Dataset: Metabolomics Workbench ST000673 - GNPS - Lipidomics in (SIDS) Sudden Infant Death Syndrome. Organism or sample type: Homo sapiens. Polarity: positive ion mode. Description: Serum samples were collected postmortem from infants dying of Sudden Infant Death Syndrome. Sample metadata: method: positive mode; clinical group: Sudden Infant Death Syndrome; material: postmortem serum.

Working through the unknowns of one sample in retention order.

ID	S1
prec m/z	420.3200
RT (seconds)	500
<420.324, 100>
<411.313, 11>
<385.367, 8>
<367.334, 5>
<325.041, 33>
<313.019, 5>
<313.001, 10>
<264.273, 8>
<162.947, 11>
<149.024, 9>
Unassigned.

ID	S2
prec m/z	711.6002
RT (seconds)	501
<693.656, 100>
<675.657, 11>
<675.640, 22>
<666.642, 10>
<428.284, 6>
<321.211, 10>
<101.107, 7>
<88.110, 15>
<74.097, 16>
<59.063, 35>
By mass alone: 101.107 C5H13N2+, 74.097 C4H12N+.

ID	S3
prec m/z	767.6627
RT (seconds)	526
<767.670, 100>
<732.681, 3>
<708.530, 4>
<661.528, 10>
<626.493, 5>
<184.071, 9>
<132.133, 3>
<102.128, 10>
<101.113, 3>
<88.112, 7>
By mass alone: 102.128 C6H16N+, 88.112 C5H14N+.

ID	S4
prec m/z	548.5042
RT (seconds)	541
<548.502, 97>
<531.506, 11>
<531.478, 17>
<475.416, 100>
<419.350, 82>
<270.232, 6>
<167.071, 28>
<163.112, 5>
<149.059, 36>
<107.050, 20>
Fragments: 531.478 C35H63O3+, 475.416 C31H55O3+, 419.350 C27H47O3+, 167.071 C9H11O3+, 149.059 C9H9O2+, 107.050 C7H7O+. Likely Irganox 1076, CCCCCCCCCCCCCCCCCCOC(=O)CCc1cc(C(C)(C)C)c(O)c(C(C)(C)C)c1 or a close isomer (C35H62O3, [M+NH4]+).
Ranked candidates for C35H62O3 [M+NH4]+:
- 0.39 Irganox 1076, CCCCCCCCCCCCCCCCCCOC(=O)CCc1cc(C(C)(C)C)c(O)c(C(C)(C)C)c1
- 0.03 octadecyl 3-(2,3-ditert-butyl-4-hydroxyphenyl)propanoate, CCCCCCCCCCCCCCCCCCOC(=O)CCc1ccc(O)c(C(C)(C)C)c1C(C)(C)C
- 0.58 none of these

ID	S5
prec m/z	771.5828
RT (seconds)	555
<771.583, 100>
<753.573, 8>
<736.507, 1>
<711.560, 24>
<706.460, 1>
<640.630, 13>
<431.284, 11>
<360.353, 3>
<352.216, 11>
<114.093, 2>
Precursor loses H2O to 753.573, C2H4O2 to 711.560.

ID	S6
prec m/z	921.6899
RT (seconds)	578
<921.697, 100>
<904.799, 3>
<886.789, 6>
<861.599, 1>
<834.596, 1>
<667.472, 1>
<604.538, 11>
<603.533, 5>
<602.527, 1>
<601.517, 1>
Best ion formula, uncertain: C59H94NaO6+.

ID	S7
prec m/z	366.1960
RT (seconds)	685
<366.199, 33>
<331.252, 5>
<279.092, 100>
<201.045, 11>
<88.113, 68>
Ranked ion formulas (unconfirmed): C25H24N3+, score 0.74. Assuming C25H24N3+: main product ions: 279.092 C20H11N2+, 88.113 C5H14N+.

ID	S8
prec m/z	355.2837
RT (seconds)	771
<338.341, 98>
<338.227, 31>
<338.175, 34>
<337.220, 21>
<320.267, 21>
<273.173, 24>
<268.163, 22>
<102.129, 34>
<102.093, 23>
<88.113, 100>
By mass alone: 102.129 C6H16N+.

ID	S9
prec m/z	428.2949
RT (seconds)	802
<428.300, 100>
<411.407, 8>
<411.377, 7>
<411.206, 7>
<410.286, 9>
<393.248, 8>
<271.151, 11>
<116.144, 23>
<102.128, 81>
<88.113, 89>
Precursor loses H2O to 410.286. By mass alone: 116.144 C7H18N+, 102.128 C6H16N+.

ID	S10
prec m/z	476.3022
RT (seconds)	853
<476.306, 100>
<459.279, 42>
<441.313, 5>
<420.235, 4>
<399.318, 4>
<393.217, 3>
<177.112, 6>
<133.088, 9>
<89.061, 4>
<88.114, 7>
Ranked ion formulas (unconfirmed): C24H46NO6S+, score 0.52. By mass alone: 89.061 C4H9O2+.

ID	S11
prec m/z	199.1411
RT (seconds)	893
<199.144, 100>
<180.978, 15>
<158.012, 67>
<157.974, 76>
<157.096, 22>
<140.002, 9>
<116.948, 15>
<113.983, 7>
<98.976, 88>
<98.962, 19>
No confident match or formula.

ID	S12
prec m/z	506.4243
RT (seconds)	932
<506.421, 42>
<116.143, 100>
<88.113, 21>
Ranked ion formulas (unconfirmed): C28H60NO4S+, score 0.13. By mass alone: 116.143 C7H18N+, 88.113 C5H14N+.

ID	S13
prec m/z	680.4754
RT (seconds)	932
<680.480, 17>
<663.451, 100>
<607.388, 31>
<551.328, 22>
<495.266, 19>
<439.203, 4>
Fragment formulas: 663.451 C42H64O4P+, 551.328 C34H48O4P+, 495.266 C30H40O4P+, 439.203 C26H32O4P+. Likely Tris(2,4-di-tert-butylphenyl)phosphate, CC(C)(C)c1ccc(OP(=O)(Oc2ccc(C(C)(C)C)cc2C(C)(C)C)Oc2ccc(C(C)(C)C)cc2C(C)(C)C)c(C(C)(C)C)c1 or a close isomer (C42H63O4P, [M+NH4]+). Class: Organic phosphoric acids and derivatives.
Ranked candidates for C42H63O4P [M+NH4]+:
- 0.36 Tris(2,4-di-tert-butylphenyl)phosphate, CC(C)(C)c1ccc(OP(=O)(Oc2ccc(C(C)(C)C)cc2C(C)(C)C)Oc2ccc(C(C)(C)C)cc2C(C)(C)C)c(C(C)(C)C)c1
- 0.04 tris(3,5-ditert-butylphenyl) phosphate, CC(C)(C)c1cc(OP(=O)(Oc2cc(C(C)(C)C)cc(C(C)(C)C)c2)Oc2cc(C(C)(C)C)cc(C(C)(C)C)c2)cc(C(C)(C)C)c1
- 0.60 none of these

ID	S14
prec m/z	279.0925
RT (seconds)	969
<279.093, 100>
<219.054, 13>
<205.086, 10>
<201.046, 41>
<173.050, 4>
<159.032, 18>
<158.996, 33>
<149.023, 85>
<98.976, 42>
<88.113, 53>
Composition C18H16OP+; not identified further. Much of the strong signal is not assigned to this ion.

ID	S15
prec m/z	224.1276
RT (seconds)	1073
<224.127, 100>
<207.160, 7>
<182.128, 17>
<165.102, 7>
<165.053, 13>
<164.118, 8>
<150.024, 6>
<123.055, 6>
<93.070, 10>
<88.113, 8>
Best ion formula, uncertain: C12H18NO3+. The call may need more than this one scan.

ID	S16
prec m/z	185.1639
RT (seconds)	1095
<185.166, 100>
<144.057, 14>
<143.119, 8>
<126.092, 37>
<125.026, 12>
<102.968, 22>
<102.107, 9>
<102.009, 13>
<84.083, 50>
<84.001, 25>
Best ion formula, uncertain: C10H21N2O+. The call may need more than this one scan.

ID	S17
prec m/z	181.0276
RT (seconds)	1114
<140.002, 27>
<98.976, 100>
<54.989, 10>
Probably not a sample metabolite as such: calcium adduct ion, CaC6H9N2O2+.

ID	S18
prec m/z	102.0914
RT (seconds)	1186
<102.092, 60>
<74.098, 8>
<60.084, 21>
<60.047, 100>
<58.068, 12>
Best ion formula, uncertain: C5H12NO+.
